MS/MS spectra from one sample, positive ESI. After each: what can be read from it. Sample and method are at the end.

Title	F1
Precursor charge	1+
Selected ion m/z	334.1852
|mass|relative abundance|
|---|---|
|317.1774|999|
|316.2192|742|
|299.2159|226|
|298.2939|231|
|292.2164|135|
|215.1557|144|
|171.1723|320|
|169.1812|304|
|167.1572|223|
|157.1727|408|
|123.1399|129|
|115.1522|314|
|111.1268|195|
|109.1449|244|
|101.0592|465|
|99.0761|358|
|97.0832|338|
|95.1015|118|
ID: The ion is C15H28NO7+. A better scan would help confirm this. Elutes at 13.6 min.

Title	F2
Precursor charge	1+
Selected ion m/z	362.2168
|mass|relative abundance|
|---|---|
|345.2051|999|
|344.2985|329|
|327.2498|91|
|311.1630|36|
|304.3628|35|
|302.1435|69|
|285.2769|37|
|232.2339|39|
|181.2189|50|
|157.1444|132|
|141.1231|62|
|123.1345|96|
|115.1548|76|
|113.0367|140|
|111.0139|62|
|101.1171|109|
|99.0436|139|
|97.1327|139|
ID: The ion is C17H32NO7+. A better scan would help confirm this. Elutes at 13.8 min.

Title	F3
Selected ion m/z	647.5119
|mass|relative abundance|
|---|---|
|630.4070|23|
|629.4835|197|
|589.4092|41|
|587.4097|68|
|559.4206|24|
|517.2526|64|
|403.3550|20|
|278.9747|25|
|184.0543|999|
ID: Best ion formula, uncertain: C35H72N2O6P+. A better scan would help confirm this. Much of the strong signal is not assigned to this ion. Elutes at 13.8 min.

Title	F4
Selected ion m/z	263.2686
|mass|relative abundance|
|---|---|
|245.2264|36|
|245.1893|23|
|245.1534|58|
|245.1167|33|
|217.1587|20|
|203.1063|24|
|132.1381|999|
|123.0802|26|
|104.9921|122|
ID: Best ion formula, uncertain: C14H35N2O2+. Confidence 0.74. Elutes at 13.8 min.
Peak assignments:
- 132.1381 = C7H18NO+

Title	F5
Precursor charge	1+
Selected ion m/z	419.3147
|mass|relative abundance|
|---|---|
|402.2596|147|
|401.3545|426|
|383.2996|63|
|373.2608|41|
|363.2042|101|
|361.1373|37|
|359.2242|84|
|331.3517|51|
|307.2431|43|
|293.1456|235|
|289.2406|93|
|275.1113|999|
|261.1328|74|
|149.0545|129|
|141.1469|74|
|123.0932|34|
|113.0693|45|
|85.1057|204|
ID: Best ion formula, uncertain: C26H43O4+. Much of the strong signal is not assigned to this ion. Elutes at 13.9 min.

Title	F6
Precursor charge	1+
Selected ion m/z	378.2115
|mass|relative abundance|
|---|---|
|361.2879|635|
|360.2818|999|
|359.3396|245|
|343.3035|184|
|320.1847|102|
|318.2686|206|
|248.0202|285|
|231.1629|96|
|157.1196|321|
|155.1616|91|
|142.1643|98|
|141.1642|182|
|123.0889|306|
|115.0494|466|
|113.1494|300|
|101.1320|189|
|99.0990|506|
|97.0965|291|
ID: Small ions: 141.1642 C10H21+, 101.1320 C7H17+. Elutes at 13.9 min.

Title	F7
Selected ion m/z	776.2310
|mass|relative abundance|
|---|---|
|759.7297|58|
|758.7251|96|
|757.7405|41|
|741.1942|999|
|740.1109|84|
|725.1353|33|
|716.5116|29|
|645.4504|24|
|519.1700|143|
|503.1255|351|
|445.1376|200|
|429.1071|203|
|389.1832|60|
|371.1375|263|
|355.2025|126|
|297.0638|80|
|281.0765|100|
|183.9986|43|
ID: Likely siloxane background ion. A better scan would help confirm this. Confidence 0.93. Elutes at 13.9 min.

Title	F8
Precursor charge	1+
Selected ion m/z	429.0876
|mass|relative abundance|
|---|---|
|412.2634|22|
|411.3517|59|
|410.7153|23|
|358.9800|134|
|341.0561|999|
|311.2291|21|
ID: Best ion formula, uncertain: C17H11F6N6O+. A better scan would help confirm this. Confidence 0.69. Elutes at 13.9 min.
Peak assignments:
- 341.0561 = C13H6F5N6+ (C4H5FO lost)

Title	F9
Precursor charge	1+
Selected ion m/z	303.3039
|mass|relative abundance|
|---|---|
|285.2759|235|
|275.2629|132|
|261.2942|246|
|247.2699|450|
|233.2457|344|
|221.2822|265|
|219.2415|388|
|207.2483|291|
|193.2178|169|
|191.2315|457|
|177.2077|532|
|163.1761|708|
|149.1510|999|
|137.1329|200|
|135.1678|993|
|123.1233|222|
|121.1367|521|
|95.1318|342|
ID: The ion is C22H39+. A better scan would help confirm this. Elutes at 14.0 min.

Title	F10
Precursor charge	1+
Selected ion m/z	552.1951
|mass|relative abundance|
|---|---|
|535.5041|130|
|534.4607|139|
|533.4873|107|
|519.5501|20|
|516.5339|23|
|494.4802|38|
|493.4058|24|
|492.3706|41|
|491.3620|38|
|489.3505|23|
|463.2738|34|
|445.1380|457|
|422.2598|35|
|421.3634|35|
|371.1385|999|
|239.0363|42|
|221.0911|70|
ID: Likely siloxane background ion. A better scan would help confirm this. Confidence 0.93. Elutes at 14.2 min.

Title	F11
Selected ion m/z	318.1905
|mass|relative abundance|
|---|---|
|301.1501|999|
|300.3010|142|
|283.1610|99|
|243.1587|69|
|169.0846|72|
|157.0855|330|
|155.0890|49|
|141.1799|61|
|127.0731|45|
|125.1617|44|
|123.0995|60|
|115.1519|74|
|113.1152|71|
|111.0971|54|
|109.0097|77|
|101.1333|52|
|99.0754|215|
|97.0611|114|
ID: Best ion formula, uncertain: C15H28NO6+. Elutes at 14.2 min.

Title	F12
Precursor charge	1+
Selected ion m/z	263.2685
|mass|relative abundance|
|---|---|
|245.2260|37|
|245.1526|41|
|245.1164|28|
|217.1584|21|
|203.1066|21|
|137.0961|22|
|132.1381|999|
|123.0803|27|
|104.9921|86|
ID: Best ion formula, uncertain: C14H35N2O2+. Confidence 0.74. Elutes at 14.2 min.
Peak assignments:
- 132.1381 = C7H18NO+

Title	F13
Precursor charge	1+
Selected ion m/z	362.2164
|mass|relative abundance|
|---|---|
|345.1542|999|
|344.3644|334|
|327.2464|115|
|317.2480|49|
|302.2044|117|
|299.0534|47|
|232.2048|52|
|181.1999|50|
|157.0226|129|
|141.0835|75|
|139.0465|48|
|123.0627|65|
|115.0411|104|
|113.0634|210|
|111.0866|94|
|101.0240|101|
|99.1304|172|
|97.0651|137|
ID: The ion is C17H32NO7+. A better scan would help confirm this. Elutes at 14.3 min.

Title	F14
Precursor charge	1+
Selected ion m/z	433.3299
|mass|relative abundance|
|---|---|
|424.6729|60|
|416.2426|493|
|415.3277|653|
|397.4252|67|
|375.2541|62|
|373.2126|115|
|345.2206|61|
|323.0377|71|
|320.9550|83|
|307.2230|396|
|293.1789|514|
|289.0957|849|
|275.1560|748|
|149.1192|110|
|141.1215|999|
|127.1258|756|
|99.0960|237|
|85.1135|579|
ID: Best ion formula, uncertain: C27H45O4+. A better scan would help confirm this. Much of the strong signal is not assigned to this ion. Elutes at 14.3 min.

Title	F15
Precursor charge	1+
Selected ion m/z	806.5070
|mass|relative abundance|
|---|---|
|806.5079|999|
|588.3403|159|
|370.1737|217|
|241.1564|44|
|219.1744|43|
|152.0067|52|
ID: [M+Na]+ of C48H69N3O6; a weak lead is CC(C)Cc1cc(Cn2c(=O)n(Cc3cc(CC(C)C)c(O)c(C(C)(C)C)c3)c(=O)n(Cc3cc(CC(C)C)c(O)c(C(C)(C)C)c3)c2=O)cc(C(C)(C)C)c1O or something close to it. Likely class: Benzene and substituted derivatives. Confidence 0.51. Elutes at 14.5 min.
Possible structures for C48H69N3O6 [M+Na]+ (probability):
- Irganox 3114, CC(C)(C)c1cc(Cn2c(=O)n(Cc3cc(C(C)(C)C)c(O)c(C(C)(C)C)c3)c(=O)n(Cc3cc(C(C)(C)C)c(O)c(C(C)(C)C)c3)c2=O)cc(C(C)(C)C)c1O: 0.30
- CC(C)Cc1cc(Cn2c(=O)n(Cc3cc(CC(C)C)c(O)c(C(C)(C)C)c3)c(=O)n(Cc3cc(CC(C)C)c(O)c(C(C)(C)C)c3)c2=O)cc(C(C)(C)C)c1O: 0.03
- none of these: 0.67
Peak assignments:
- 806.5079 = C48H69N3NaO6+ (precursor)
- 370.1737 = C18H25N3NaO4+
- 241.1564 = C15H22NaO+
- 219.1744 = C15H23O+
- 152.0067 = C3H3N3NaO3+

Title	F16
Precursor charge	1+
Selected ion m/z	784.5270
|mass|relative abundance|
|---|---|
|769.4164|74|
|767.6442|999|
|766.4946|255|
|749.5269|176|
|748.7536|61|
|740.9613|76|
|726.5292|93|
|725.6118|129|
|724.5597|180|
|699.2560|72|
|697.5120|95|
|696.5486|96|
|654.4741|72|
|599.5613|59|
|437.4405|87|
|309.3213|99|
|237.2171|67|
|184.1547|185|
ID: Best ion formula, uncertain: C46H75NO7P+. A better scan would help confirm this. Elutes at 14.6 min.

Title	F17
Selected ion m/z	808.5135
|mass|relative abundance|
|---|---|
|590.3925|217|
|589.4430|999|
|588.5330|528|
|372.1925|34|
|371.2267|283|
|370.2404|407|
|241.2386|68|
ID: Best ion formula, uncertain: C48H69N3NaO6+. What was isolated is the M+2 isotope of that ion. Confidence 0.57. Elutes at 14.6 min.

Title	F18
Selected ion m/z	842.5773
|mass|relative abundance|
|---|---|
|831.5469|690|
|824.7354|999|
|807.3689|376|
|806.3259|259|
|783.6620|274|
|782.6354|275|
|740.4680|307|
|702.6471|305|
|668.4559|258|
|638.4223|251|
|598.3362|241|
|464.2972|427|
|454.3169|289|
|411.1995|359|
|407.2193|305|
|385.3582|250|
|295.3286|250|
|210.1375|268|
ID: Best ion formula, uncertain: C50H76N5O6+. This ion alone may not settle the call. Elutes at 14.6 min.

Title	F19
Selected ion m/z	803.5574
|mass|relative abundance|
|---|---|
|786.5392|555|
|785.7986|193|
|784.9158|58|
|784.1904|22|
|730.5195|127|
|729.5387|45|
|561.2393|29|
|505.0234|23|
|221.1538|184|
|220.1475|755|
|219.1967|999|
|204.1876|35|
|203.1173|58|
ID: Best ion formula, uncertain: C48H73N4O6+. What was isolated is the M+2 isotope of that ion. Elutes at 14.6 min.

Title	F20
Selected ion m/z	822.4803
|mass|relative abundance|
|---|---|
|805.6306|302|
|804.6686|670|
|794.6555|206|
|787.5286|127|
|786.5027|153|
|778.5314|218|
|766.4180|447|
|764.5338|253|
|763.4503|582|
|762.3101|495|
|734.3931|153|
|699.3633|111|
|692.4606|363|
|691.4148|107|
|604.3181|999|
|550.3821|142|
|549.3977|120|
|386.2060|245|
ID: Best ion formula, uncertain: C48H69KN3O6+. This ion alone may not settle the call. Elutes at 14.7 min.

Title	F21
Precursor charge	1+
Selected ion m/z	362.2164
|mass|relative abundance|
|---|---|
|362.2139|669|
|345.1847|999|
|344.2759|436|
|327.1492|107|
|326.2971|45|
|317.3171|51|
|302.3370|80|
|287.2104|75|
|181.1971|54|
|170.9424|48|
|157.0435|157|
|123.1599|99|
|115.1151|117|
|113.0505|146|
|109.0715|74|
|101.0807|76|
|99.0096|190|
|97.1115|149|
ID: The ion is C17H32NO7+. A better scan would help confirm this. Elutes at 14.7 min.

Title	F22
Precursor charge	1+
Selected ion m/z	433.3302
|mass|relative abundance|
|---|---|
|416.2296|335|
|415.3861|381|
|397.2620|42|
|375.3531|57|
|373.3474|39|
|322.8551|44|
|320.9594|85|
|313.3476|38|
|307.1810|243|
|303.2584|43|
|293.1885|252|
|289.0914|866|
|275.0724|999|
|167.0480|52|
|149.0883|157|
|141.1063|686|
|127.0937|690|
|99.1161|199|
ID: Best ion formula, uncertain: C27H45O4+. Much of the strong signal is not assigned to this ion. Elutes at 14.8 min.

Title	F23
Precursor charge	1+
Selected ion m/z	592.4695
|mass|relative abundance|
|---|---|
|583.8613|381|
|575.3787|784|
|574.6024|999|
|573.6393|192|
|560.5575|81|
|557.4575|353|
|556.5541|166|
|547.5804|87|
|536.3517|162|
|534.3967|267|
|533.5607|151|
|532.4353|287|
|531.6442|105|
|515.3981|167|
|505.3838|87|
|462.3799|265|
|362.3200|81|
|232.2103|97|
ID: The ion is C32H67NO6P+. A better scan would help confirm this. Elutes at 14.8 min.

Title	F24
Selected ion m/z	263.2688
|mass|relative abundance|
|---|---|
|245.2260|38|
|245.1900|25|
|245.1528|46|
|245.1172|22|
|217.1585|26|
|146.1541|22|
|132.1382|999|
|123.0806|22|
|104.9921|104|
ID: Best ion formula, uncertain: C14H35N2O2+. Confidence 0.74. Elutes at 14.8 min.
Peak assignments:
- 132.1382 = C7H18NO+

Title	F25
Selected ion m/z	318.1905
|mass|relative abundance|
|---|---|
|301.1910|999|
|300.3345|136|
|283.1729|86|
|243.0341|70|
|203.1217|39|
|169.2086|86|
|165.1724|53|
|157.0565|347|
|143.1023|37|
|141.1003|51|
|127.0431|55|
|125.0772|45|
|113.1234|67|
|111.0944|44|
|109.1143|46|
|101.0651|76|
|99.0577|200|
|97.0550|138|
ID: The ion is C15H28NO6+. A better scan would help confirm this. Elutes at 15.1 min.

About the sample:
MS platform: LTQ Velos ETD
Study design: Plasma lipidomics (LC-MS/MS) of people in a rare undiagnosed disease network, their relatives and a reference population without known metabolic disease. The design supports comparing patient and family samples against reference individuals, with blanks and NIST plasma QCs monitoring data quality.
Method: LC-MS/MS lipidomics positive mode
Run type: pooled QC
Project: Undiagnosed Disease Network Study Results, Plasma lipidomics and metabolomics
